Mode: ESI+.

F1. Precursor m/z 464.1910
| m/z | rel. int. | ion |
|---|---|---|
| 81.0416 | 2 |  |
| 89.0592 | 2 |  |
| 105.0342 | 27 |  |
| 106.0376 | 3 |  |
| 149.0240 | 40 |  |
| 149.0595 | 100 | C9H9O2+ |
| 150.0278 | 7 |  |
| 150.0630 | 11 |  |
| 193.0878 | 5 |  |
| 233.0755 | 3 |  |
C23H30NO9+; most likely C23H26O9 as [M+NH4]+. No structure assigned. A better scan would help confirm this. Retention 327 s.
Possible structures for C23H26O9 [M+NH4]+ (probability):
O=C(OCCOCCOC(=O)c1ccccc1C(=O)OCCOCCO)c1ccccc1 (in silico), p=0.07
O=C(OCCOCCOCCOCCOC(=O)c1ccccc1C(=O)O)c1ccccc1 (in silico), p=0.06
none of these, p=0.87

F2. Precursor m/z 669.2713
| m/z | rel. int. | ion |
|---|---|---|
| 227.1423 | 7 | C16H19O+ |
| 309.1384 | 3 |  |
| 337.1042 | 67 |  |
| 338.1089 | 14 |  |
| 353.0986 | 100 |  |
| 354.1046 | 27 |  |
| 357.1297 | 4 |  |
| 369.1603 | 4 |  |
| 429.1931 | 8 | C17H33O12+ |
| 489.2105 | 6 | C24H34NaO9+ (loss of C6H12O6) |
| 549.2261 | 16 |  |
| 609.2472 | 32 | C28H42NaO13+ (loss of C2H4O2) |
| 610.2495 | 20 |  |
| 669.2718 | 58 | C30H46NaO15+ (precursor) |
Ion formula probably C30H46NaO15+. Retention 330 s.

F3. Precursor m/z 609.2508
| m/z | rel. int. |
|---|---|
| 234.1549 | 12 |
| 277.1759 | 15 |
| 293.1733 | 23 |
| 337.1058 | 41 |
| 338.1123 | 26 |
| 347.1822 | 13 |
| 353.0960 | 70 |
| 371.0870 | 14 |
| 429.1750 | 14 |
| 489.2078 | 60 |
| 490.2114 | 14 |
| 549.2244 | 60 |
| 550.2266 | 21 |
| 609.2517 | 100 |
The ion is C28H42NaO13+. A better scan would help confirm this. Retention 332 s.

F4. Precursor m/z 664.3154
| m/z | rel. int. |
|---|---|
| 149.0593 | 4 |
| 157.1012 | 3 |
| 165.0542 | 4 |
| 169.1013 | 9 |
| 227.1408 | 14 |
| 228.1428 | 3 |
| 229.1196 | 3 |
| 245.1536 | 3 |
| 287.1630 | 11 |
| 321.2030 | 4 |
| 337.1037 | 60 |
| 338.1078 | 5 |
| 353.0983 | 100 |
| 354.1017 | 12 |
Ion formula probably C30H50NO15+. Another ion of the same compound would help confirm this. Retention 334 s.

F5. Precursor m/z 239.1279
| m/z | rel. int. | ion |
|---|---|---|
| 81.0331 | 8 | C5H5O+ (loss of C8H14O3) |
| 105.0338 | 100 | C7H5O+ (loss of C6H14O3) |
| 106.0382 | 9 |  |
| 106.0700 | 6 |  |
| 123.0824 | 12 |  |
| 135.0334 | 10 |  |
| 144.0364 | 10 |  |
| 145.0157 | 9 |  |
| 154.9626 | 9 |  |
| 155.0395 | 7 |  |
| 156.0103 | 7 |  |
| 159.0380 | 9 |  |
| 167.0879 | 8 |  |
| 229.0769 | 9 |  |
C13H19O4+; most likely C13H18O4 as [M+H]+. No structure assigned. A better scan would help confirm this. Retention 335 s.
Possible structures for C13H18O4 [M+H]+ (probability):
1-(2-hydroxypropoxy)propan-2-yl benzoate, CC(O)COCC(C)OC(=O)c1ccccc1, p=0.10
3-(3-hydroxypropoxy)propyl benzoate, O=C(OCCCOCCCO)c1ccccc1, p=0.08
2-(2-hydroxypropoxy)propyl benzoate, CC(O)COC(C)COC(=O)c1ccccc1, p=0.06
1-(1-hydroxypropan-2-yloxy)propan-2-yl benzoate, CC(CO)OCC(C)OC(=O)c1ccccc1, p=0.04
2-(1-hydroxypropan-2-yloxy)propyl benzoate, CC(CO)OC(C)COC(=O)c1ccccc1, p=0.03
none of these, p=0.69

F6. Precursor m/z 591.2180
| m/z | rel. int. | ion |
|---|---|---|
| 111.0913 | 4 |  |
| 189.1133 | 6 |  |
| 201.0547 | 4 |  |
| 227.1229 | 4 |  |
| 261.1096 | 49 | C13H18NaO4+ |
| 262.1143 | 5 |  |
| 277.1767 | 7 | C15H26NaO3+ |
| 335.2231 | 4 |  |
| 337.1013 | 15 |  |
| 338.1035 | 5 |  |
| 346.7488 | 3 |  |
| 353.0979 | 100 | C18H18NaO6+ |
| 354.1057 | 17 | C18H19NaO6+• |
| 355.1108 | 5 |  |
Ion formula probably C31H36NaO10+. Retention 337 s.

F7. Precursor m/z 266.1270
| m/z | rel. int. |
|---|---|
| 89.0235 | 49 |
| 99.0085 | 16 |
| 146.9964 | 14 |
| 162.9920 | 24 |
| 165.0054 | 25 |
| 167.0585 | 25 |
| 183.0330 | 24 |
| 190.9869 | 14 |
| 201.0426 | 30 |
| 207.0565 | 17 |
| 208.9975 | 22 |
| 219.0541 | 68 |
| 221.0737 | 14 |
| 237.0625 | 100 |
Low-mass fragments fit 89.0235 C3H5O3+. Retention 343 s.

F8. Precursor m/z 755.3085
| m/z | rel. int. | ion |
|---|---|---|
| 235.1431 | 3 |  |
| 253.1616 | 4 |  |
| 254.1595 | 3 |  |
| 261.1083 | 3 | C13H18NaO4+ |
| 313.1783 | 4 | C20H25O3+ |
| 314.1854 | 3 |  |
| 455.1996 | 3 |  |
| 575.2470 | 10 | C28H40NaO11+ (loss of C6H12O6) |
| 635.2669 | 19 |  |
| 636.2681 | 6 |  |
| 695.2886 | 43 |  |
| 696.2912 | 15 |  |
| 697.2871 | 5 |  |
| 755.3091 | 100 | C34H52NaO17+ (precursor) |
Ion formula probably C34H52NaO17+. Retention 344 s.

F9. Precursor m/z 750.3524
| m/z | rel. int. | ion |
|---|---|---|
| 105.0692 | 18 | C8H9+ |
| 169.0977 | 16 |  |
| 195.1150 | 24 |  |
| 211.1542 | 18 |  |
| 235.1437 | 24 |  |
| 253.1582 | 80 | C18H21O+ |
| 254.1575 | 22 |  |
| 313.1773 | 100 | C20H25O3+ |
| 314.1808 | 27 |  |
| 373.2028 | 59 | C25H27NO2+• |
| 435.1739 | 19 | C18H29NO11+• |
| 553.2607 | 21 | C28H41O11+ (loss of C6H15NO6) |
| 613.2870 | 26 | C33H43NO10+• |
| 695.2935 | 30 |  |
Ion formula probably C34H56NO17+. Another ion of the same compound would help confirm this. Retention 345 s.

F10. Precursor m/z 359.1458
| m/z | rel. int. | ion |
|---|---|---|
| 105.0339 | 100 | C7H5O+ |
| 112.1153 | 6 |  |
| 119.0859 | 6 | C9H11+ |
| 163.0736 | 53 |  |
| 164.0789 | 6 |  |
| 181.0845 | 9 | C10H13O3+ (loss of C8H11NaO3) |
| 217.1259 | 7 |  |
| 237.0632 | 16 |  |
| 242.1250 | 7 |  |
| 257.0210 | 6 |  |
| 302.8620 | 6 |  |
| 341.2329 | 6 |  |
| 357.2516 | 6 |  |
| 359.1406 | 9 |  |
Ion formula probably C18H24NaO6+. Retention 347 s.

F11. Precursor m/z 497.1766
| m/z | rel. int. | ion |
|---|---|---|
| 97.0280 | 3 | C5H5O2+ |
| 164.0809 | 4 |  |
| 179.1781 | 3 | C13H23+ |
| 233.0769 | 21 | C11H14NaO4+ |
| 261.1084 | 32 | C13H18NaO4+ |
| 262.1087 | 4 |  |
| 289.1314 | 3 |  |
| 305.0998 | 4 |  |
| 329.0956 | 4 |  |
| 333.9265 | 4 |  |
| 381.1005 | 7 |  |
| 421.2731 | 3 |  |
| 477.2527 | 3 |  |
| 497.1772 | 100 | C25H30NaO9+ (precursor) |
Ion formula probably C25H30NaO9+. Retention 349 s.

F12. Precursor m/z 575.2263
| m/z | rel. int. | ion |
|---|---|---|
| 213.1091 | 3 |  |
| 261.1089 | 50 | C13H18NaO4+ |
| 262.1135 | 10 |  |
| 263.1229 | 4 |  |
| 263.1614 | 3 |  |
| 279.1215 | 3 |  |
| 333.2162 | 3 |  |
| 335.0890 | 6 |  |
| 337.1024 | 100 | C18H18NaO5+ |
| 338.1037 | 20 |  |
| 339.1040 | 3 |  |
| 355.2067 | 3 |  |
| 365.1326 | 26 |  |
| 366.1334 | 6 |  |
Ion formula probably C31H36NaO9+. Retention 351 s.

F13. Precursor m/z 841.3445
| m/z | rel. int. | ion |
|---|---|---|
| 167.1056 | 3 | C10H15O2+ |
| 209.1367 | 3 | C9H21O5+ |
| 255.1041 | 3 |  |
| 279.1750 | 4 | C20H23O+ |
| 280.1719 | 3 |  |
| 337.1075 | 3 | C20H17O5+ |
| 339.1934 | 6 |  |
| 399.2168 | 3 | C24H31O5+ |
| 721.2961 | 6 |  |
| 721.3321 | 4 |  |
| 722.3091 | 9 |  |
| 781.3212 | 28 | C36H54NaO17+ (loss of C2H4O2) |
| 782.3233 | 14 |  |
| 841.3464 | 100 | C38H58NaO19+ (precursor) |
Ion formula probably C38H58NaO19+. A better scan would help confirm this. Retention 353 s.

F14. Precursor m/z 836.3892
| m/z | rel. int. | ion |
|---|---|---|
| 193.0975 | 13 |  |
| 219.1199 | 16 |  |
| 221.1300 | 29 |  |
| 261.1641 | 13 | C20H21+ |
| 279.1732 | 100 | C20H23O+ |
| 280.1793 | 34 |  |
| 297.1789 | 18 |  |
| 339.1927 | 79 | C22H27O3+ |
| 340.2040 | 17 | C25H26N+ |
| 399.2158 | 80 | C24H31O5+ |
| 579.2771 | 22 | C30H43O11+ |
| 639.3008 | 16 | C32H47O13+ (loss of C6H15NO6) |
| 700.3263 | 15 | C34H52O15+• |
| 781.3281 | 25 |  |
Ion formula probably C38H62NO19+. Another ion of the same compound would help confirm this. Retention 355 s.

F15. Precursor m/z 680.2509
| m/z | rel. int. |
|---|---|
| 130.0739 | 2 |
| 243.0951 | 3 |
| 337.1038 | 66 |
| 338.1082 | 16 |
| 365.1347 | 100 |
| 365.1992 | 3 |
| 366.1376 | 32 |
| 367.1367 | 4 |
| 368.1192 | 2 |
Ranked ion formulas (unconfirmed): C30H43NNaO15+ (89% of fragment height). Retention 355 s.

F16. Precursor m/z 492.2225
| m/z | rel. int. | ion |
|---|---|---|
| 105.0297 | 6 |  |
| 105.0472 | 4 |  |
| 149.0234 | 5 | C8H5O3+ |
| 149.0595 | 100 | C9H9O2+ |
| 150.0603 | 10 |  |
| 150.1005 | 4 |  |
| 157.0823 | 5 |  |
| 163.0714 | 12 |  |
| 193.0863 | 14 | C11H13O3+ |
| 262.1053 | 4 | C14H16NO4+ |
| 282.1275 | 4 |  |
| 317.2455 | 4 |  |
| 329.0860 | 4 |  |
| 332.1860 | 4 | C19H26NO4+ (loss of C6H8O5) |
C25H34NO9+; most likely C25H30O9 as [M+NH4]+. No structure assigned. A better scan would help confirm this. Retention 357 s.

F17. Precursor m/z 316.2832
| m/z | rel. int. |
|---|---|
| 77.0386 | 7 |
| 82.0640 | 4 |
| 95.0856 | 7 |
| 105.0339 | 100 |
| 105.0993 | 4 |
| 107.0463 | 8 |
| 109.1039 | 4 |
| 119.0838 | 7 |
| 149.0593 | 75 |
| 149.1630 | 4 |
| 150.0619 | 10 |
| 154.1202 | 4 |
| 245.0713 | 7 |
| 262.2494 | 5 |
Ion formula probably C18H38NO3+. Retention 358 s.

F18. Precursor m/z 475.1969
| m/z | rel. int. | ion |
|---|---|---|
| 105.0344 | 35 |  |
| 149.0210 | 21 |  |
| 149.0589 | 100 | C9H9O2+ |
| 149.0886 | 9 |  |
| 150.0599 | 7 |  |
| 161.0366 | 11 |  |
| 163.0762 | 21 |  |
| 223.0935 | 9 |  |
| 257.0967 | 14 | C19H13O+ |
| 261.1134 | 8 | C16H13N4+ |
| 341.0193 | 7 |  |
| 361.1209 | 19 | C24H15N3O+• |
| 419.1336 | 8 | C22H19N4O5+ (loss of C4H8) |
| 457.2586 | 7 |  |
Ion formula probably C26H27N4O5+. A better scan would help confirm this. Retention 358 s.

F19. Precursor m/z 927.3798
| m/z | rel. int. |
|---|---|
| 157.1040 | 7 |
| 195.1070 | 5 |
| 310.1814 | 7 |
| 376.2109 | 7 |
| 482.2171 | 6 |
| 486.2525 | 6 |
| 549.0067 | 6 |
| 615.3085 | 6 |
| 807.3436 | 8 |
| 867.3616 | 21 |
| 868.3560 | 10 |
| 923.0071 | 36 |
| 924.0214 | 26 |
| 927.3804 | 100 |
Precursor loses C2H4O2 to 867.3616. Retention 362 s.

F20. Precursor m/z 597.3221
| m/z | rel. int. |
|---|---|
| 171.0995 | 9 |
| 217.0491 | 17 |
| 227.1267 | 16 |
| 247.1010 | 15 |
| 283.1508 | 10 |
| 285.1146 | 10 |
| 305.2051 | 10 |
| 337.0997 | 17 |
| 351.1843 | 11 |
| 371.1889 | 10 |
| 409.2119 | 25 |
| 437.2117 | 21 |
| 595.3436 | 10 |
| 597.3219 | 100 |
The ion is C29H50NaO11+. A better scan would help confirm this. Retention 362 s.

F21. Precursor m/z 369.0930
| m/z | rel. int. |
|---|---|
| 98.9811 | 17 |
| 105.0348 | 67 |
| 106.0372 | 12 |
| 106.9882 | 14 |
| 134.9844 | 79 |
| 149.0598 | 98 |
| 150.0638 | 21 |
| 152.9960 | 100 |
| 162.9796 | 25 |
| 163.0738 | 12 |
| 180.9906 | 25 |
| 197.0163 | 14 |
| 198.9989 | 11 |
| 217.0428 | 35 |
Ion formula probably C18H18NaO7+. A better scan would help confirm this. Retention 363 s.

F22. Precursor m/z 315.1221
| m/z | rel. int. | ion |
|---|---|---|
| 77.0426 | 4 |  |
| 81.0708 | 6 |  |
| 105.0340 | 100 | C7H5O+ |
| 105.0606 | 4 |  |
| 106.0384 | 15 |  |
| 107.0904 | 5 |  |
| 121.0538 | 3 |  |
| 131.0851 | 5 | C10H11+ (loss of C8H8O5) |
| 149.0591 | 71 | C9H9O2+ (loss of C9H10O3) |
| 150.0643 | 13 |  |
| 177.1319 | 3 |  |
| 185.0446 | 5 | C8H9O5+ (loss of C10H10) |
| 199.0403 | 5 |  |
| 215.0227 | 4 |  |
[M+H]+ of C18H18O5; best candidate, uncertain: Diethylene glycol dibenzoate, O=C(OCCOCCOC(=O)c1ccccc1)c1ccccc1. Retention 367 s.
Possible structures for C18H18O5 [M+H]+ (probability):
Diethylene glycol dibenzoate, O=C(OCCOCCOC(=O)c1ccccc1)c1ccccc1, p=0.64
none of these, p=0.36

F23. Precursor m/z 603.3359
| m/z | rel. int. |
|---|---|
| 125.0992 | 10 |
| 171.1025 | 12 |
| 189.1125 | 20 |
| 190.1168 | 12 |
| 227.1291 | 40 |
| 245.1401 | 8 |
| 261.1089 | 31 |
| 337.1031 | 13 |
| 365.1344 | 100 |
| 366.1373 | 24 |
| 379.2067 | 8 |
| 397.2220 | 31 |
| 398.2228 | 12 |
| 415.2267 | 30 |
The ion is C30H51O12+. A better scan would help confirm this. Much of the strong signal is not assigned to this ion. Retention 369 s.

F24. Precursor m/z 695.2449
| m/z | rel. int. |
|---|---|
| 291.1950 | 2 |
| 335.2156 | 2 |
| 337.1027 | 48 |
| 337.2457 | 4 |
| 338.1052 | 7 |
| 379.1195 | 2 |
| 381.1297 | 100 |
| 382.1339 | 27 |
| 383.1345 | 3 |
Ranked ion formulas (unconfirmed): C28H43N2O18+ (95% of fragment height). Retention 369 s.

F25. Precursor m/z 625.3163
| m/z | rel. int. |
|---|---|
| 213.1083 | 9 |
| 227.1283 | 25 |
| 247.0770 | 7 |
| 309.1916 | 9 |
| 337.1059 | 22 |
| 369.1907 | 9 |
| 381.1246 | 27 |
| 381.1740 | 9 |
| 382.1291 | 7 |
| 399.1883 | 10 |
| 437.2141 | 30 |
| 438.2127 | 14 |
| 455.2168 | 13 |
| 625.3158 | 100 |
Ion formula probably C30H50NaO12+. A better scan would help confirm this. Retention 369 s.

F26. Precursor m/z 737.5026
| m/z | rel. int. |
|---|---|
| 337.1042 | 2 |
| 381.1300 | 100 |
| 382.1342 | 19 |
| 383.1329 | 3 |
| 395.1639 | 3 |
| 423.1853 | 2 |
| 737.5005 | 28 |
Ion formula probably C36H74NaO13+. Another ion of the same compound would help confirm this. Retention 371 s.

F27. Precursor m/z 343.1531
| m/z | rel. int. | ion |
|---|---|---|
| 105.0336 | 100 | C7H5O+ |
| 136.9209 | 10 |  |
| 149.0590 | 8 | C9H9O2+ (loss of C11H14O3) |
| 163.0771 | 13 |  |
| 172.9452 | 8 |  |
| 174.9729 | 19 |  |
| 175.9704 | 6 |  |
| 189.0504 | 6 |  |
| 190.9510 | 27 |  |
| 209.1738 | 14 |  |
| 283.2051 | 6 |  |
| 285.1275 | 8 |  |
| 307.1460 | 6 |  |
| 341.1271 | 7 |  |
C20H23O5+; most likely C20H22O5 as [M+H]+. No structure assigned. Retention 372 s.
Possible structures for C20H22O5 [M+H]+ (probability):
Di(propylene glycol) dibenzoate, CC(COCC(C)OC(=O)c1ccccc1)OC(=O)c1ccccc1, p=0.21
2-(2-benzoyloxypropoxy)propyl benzoate, CC(COC(=O)c1ccccc1)OCC(C)OC(=O)c1ccccc1, p=0.08
3-(2-benzoyloxypropoxy)propyl benzoate, CC(COCCCOC(=O)c1ccccc1)OC(=O)c1ccccc1, p=0.04
none of these, p=0.67

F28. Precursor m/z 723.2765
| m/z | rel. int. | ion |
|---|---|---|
| 266.9781 | 3 |  |
| 338.1192 | 3 |  |
| 346.1527 | 3 |  |
| 361.1706 | 3 |  |
| 365.1331 | 57 |  |
| 366.0991 | 5 |  |
| 366.1377 | 12 |  |
| 377.2390 | 4 |  |
| 381.1296 | 100 | C20H22NaO6+ |
| 381.1823 | 4 |  |
| 381.2243 | 3 |  |
| 382.1322 | 22 |  |
| 383.1350 | 3 |  |
| 493.2342 | 3 |  |
Ion formula probably C40H44NaO11+. Retention 372 s.

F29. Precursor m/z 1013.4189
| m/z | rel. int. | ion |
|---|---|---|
| 233.0834 | 1 |  |
| 391.2192 | 2 |  |
| 392.2328 | 2 |  |
| 451.2517 | 2 |  |
| 511.2711 | 4 |  |
| 512.2703 | 3 |  |
| 513.2715 | 2 |  |
| 572.2949 | 3 |  |
| 812.3729 | 2 |  |
| 933.4302 | 2 |  |
| 953.3936 | 8 | C44H66NaO21+ (loss of C2H4O2) |
| 954.3948 | 4 |  |
| 1009.4673 | 3 |  |
| 1013.4189 | 100 | C46H70NaO23+ (precursor) |
Ion formula probably C46H70NaO23+. A better scan would help confirm this. Retention 373 s.

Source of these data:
Species: Homo sapiens
Instrument: maXis
Study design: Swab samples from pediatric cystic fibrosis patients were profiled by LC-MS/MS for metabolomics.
Clinical group: pediatric cystic fibrosis
Method: maXis LC-MS/MS
Study: Pediatric CF samples
